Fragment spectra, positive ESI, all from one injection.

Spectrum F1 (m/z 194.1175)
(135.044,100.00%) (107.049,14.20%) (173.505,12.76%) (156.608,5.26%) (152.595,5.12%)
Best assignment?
Ion formula C11H16NO2+; adduct and structure open. Confidence 0.99. It comes off at 649 s.
Peak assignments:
- 107.049 C7H7O+ (C4H9NO lost)
- 135.044 C8H7O2+ (C3H9N lost)

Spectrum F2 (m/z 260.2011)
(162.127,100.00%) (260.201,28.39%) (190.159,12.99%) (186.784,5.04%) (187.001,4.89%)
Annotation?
Likely formula C17H25NO ([M+H]+, ion C17H26NO+). Confidence 0.89. It comes off at 621 s.
Ranked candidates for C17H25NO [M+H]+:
- 36% Vesamicol, OC1CCCCC1N1CCC(c2ccccc2)CC1
- 64% something else
Peak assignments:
- 162.127 C11H16N+ (C6H10O lost)
- 190.159 C13H20N+ (C4H6O lost)
- 260.201 C17H26NO+ (precursor)

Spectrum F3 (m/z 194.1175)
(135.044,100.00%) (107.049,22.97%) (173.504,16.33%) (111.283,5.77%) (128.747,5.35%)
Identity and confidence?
Ion formula C11H16NO2+; adduct and structure open. Confidence 0.99. It comes off at 468 s.
Peak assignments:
- 107.049 C7H7O+ (C4H9NO lost)
- 135.044 C8H7O2+ (C3H9N lost)

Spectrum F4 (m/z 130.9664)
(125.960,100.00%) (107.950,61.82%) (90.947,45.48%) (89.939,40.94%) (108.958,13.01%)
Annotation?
Reads as inorganic or metal-containing ion. Confidence 0.80. It comes off at 112 s.

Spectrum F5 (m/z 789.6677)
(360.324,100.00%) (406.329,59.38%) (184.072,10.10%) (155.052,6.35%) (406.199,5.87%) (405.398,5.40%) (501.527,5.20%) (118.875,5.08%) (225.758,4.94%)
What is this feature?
Likely formula C23H45NO3 ([2M+Na]+, ion C46H90N2NaO6+). This ion alone may not settle the call. Confidence 0.73. It comes off at 1032 s.
Peak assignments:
- 360.324 C24H42NO+

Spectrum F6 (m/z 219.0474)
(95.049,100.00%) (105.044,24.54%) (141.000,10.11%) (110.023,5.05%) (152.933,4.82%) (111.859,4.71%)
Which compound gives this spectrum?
Likely Diphenylsulfone, O=S(=O)(c1ccccc1)c1ccccc1 (C12H10O2S, [M+H]+). Class: Benzene and substituted derivatives. Confidence 0.85. It comes off at 812 s.
Ranked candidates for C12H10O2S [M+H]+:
- 85% Diphenylsulfone, O=S(=O)(c1ccccc1)c1ccccc1
- 15% something else
Peak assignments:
- 95.049 C6H7O+
- 141.000 C6H5O2S+ (*S(=O)(=O)c1ccccc1)

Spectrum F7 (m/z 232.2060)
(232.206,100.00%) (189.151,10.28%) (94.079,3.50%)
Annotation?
Likely formula C16H25N ([M+H]+, ion C16H26N+). This scan alone may not settle the call. Confidence 0.74. It comes off at 700 s.
Peak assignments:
- 189.151 C13H19N+•
- 232.206 C16H26N+ (precursor)

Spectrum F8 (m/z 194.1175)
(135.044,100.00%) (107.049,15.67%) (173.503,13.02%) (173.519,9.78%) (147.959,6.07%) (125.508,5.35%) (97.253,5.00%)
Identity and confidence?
Ion formula C11H16NO2+; adduct and structure open. Confidence 0.99. It comes off at 596 s.
Peak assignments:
- 107.049 C7H7O+ (C4H9NO lost)
- 135.044 C8H7O2+ (C3H9N lost)

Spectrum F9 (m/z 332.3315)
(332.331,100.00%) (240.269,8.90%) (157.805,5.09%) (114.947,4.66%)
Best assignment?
Ion formula C23H42N+; adduct and structure open. It comes off at 907 s.

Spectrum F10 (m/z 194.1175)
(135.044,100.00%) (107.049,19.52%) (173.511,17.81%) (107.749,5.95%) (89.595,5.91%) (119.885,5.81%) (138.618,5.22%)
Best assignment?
Ion formula C11H16NO2+; adduct and structure open. Confidence 0.99. It comes off at 549 s.
Peak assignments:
- 107.049 C7H7O+ (C4H9NO lost)
- 135.044 C8H7O2+ (C3H9N lost)

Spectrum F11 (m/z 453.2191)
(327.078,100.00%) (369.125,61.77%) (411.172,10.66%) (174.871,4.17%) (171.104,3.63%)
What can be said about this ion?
Likely formula C27H33O4P ([M+H]+, ion C27H34O4P+). It comes off at 938 s.

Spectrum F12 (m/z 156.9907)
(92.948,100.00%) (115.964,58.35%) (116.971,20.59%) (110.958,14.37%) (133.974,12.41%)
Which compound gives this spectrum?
Reads as inorganic or metal-containing ion. Confidence 0.80. It comes off at 1038 s.

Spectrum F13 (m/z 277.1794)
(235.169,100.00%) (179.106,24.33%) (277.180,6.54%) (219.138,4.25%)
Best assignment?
Likely formula C17H24O3 ([M+H]+, ion C17H25O3+). Confidence 0.74. It comes off at 963 s.
Ranked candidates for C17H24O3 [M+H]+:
- 9% (3,6-ditert-butyl-2-formylphenyl) acetate, CC(=O)Oc1c(C(C)(C)C)ccc(C(C)(C)C)c1C=O
- 4% (2,6-ditert-butyl-4-formylphenyl) acetate, CC(=O)Oc1c(C(C)(C)C)cc(C=O)cc1C(C)(C)C
- 3% CC(=O)OC=C1C=C(C(C)(C)C)C(=O)C(C(C)(C)C)=C1
- 84% something else
Peak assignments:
- 179.106 C11H15O2+ (C6H10O lost)
- 219.138 C14H19O2+ (C3H6O lost)
- 235.169 C15H23O2+ (C2H2O lost)
- 277.180 C17H25O3+ (precursor)

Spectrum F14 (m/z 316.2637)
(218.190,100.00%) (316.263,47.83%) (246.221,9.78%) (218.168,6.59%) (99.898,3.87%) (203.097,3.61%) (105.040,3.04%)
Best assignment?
Best ion formula, uncertain: C21H34NO+. Confidence 0.85. It comes off at 789 s.
Peak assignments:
- 218.190 C15H24N+ (C6H10O lost)
- 246.221 C17H28N+ (C4H6O lost)
- 316.263 C21H34NO+ (precursor)

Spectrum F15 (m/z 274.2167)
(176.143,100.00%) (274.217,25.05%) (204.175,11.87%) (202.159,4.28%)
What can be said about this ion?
Likely formula C18H27NO ([M+H]+, ion C18H28NO+). Confidence 0.71. It comes off at 668 s.
Peak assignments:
- 176.143 C12H18N+ (C6H10O lost)
- 202.159 C14H20N+ (C4H8O lost)
- 204.175 C14H22N+ (C4H6O lost)
- 274.217 C18H28NO+ (precursor)

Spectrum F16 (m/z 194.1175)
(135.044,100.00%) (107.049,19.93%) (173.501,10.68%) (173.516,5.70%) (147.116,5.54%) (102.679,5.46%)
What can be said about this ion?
Ion formula C11H16NO2+; adduct and structure open. Confidence 0.99. It comes off at 509 s.
Peak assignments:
- 107.049 C7H7O+ (C4H9NO lost)
- 135.044 C8H7O2+ (C3H9N lost)

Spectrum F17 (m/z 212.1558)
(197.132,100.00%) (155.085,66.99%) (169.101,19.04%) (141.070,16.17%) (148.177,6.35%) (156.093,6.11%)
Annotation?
Fragments with one fitting formula: 169.101 C13H13+, 155.085 C12H11+, 141.070 C11H9+. No formula scored well. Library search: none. It comes off at 1005 s.

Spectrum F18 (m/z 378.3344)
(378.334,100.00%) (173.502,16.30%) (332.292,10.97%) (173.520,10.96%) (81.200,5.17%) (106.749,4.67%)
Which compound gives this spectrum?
Ion formula C22H45NNaO2+; adduct and structure open. This ion alone may not settle the call. It comes off at 983 s.

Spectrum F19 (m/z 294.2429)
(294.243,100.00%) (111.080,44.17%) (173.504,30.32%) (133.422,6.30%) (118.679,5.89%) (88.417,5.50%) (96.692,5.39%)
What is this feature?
Ion formula C18H32NO2+; adduct and structure open. This scan alone may not settle the call. It comes off at 682 s.

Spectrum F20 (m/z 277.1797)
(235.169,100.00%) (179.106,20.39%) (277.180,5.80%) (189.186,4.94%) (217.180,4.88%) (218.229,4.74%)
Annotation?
Likely formula C17H24O3 ([M+H]+, ion C17H25O3+). Confidence 0.74. It comes off at 826 s.
Peak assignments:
- 179.106 C11H15O2+ (C6H10O lost)
- 235.169 C15H23O2+ (C2H2O lost)
- 277.180 C17H25O3+ (precursor)

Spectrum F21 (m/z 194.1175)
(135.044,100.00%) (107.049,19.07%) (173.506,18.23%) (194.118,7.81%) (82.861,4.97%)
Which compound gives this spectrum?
Ion formula C11H16NO2+; adduct and structure open. Confidence 0.99. It comes off at 684 s.
Peak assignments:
- 107.049 C7H7O+ (C4H9NO lost)
- 135.044 C8H7O2+ (C3H9N lost)
- 194.118 C11H16NO2+ (precursor)

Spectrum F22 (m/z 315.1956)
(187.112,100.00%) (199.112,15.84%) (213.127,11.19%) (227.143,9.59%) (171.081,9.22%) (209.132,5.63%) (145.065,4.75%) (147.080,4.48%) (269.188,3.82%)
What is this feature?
[M+H]+ of C20H26O3; best candidate, uncertain: CC(C)c1ccc2c(c1)C(=O)CC1C(C)(C(=O)O)CCCC21C. Class: Prenol lipids. Confidence 0.68. It comes off at 927 s.
Ranked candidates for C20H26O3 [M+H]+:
- 68% CC(C)c1ccc2c(c1)C(=O)CC1C(C)(C(=O)O)CCCC21C
- 6% CC(C)c1ccc2c(c1)C(=O)CC1C(C)(C)CCCC21C(=O)O
- 5% CC(C)c1ccc2c(c1)C(=O)CC1C(C)(OC=O)CCCC21C
- 4% CC(C)c1ccc2c(c1)CC(=O)C1C(C)(C(=O)O)CCCC21C
- 4% CC(C)c1ccc2c(c1)C(=O)CC1(C)C(C(=O)O)CCCC21C
- 13% something else
Peak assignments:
- 145.065 C10H9O+
- 147.080 C10H11O+
- 171.081 C12H11O+
- 187.112 C13H15O+
- 199.112 C14H15O+
- 209.132 C16H17+
- 213.127 C15H17O+
- 227.143 C16H19O+ (C4H8O2 lost)

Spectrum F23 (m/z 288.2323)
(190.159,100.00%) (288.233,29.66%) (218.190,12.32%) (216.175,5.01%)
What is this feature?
Likely formula C19H29NO ([M+H]+, ion C19H30NO+). Confidence 0.83. It comes off at 707 s.
Peak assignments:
- 190.159 C13H20N+ (C6H10O lost)
- 218.190 C15H24N+ (C4H6O lost)
- 288.233 C19H30NO+ (precursor)

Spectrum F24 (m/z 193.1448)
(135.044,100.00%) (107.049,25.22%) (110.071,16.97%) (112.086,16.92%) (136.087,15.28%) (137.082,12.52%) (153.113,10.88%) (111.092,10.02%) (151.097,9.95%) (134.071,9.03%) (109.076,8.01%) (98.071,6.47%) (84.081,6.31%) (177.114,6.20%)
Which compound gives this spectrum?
Best ion formula, uncertain: C10H17N4+. The call may need more than this one scan. It comes off at 1021 s.

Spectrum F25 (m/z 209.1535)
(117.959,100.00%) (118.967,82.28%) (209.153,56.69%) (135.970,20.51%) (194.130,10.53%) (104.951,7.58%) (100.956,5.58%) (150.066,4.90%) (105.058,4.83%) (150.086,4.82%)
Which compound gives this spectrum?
Ion formula C13H21O2+; adduct and structure open. This scan alone may not settle the call. Some main peaks are unassigned, so the spectrum may be mixed. It comes off at 959 s.

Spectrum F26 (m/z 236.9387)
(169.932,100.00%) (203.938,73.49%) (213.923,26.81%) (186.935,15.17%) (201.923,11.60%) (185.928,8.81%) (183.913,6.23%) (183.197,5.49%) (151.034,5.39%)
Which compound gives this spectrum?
Reads as inorganic or metal-containing ion. Confidence 0.80. It comes off at 102 s.

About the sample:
MS platform: Orbitrap Fusion
Study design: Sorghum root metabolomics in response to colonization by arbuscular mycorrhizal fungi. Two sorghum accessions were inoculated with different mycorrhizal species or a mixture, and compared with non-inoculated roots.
Run type: blank
Method: HSS T3 reversed-phase LC, positive ESI, Orbitrap Fusion
Title: Sorghum Root Metabolomics
